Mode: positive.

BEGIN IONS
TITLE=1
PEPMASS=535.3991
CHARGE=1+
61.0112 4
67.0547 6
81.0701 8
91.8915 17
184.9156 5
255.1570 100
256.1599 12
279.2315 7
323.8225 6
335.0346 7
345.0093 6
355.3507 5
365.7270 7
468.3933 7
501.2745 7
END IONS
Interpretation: Low-mass fragments fit 81.0701 C6H9+, 67.0547 C5H7+. No confident formula. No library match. Eluted at 427 s.

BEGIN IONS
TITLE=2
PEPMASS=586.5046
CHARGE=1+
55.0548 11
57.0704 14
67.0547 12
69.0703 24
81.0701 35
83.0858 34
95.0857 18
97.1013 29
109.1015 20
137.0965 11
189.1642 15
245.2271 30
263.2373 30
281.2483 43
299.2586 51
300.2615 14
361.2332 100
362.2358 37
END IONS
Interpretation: Low-mass fragments fit 137.0965 C9H13O+, 109.1015 C8H13+, 97.1013 C7H13+, 95.0857 C7H11+, 83.0858 C6H11+, 81.0701 C6H9+, 69.0703 C5H9+, 67.0547 C5H7+, 57.0704 C4H9+, 55.0548 C4H7+. No confident formula. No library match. Eluted at 427 s.

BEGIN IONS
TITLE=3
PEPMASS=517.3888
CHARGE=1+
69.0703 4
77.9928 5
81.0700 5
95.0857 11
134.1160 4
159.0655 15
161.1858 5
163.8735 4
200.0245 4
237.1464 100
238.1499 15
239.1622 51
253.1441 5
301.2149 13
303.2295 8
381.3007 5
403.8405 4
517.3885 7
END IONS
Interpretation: Low-mass fragments fit 159.0655 C7H11O4+, 95.0857 C7H11+. No confident formula. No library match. Eluted at 435 s.

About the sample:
Source: Homo sapiens
Mass spectrometer: Q Exactive
Run details: material: serum
Data set: U19 T1000 Serum Untargeted Metabolomics
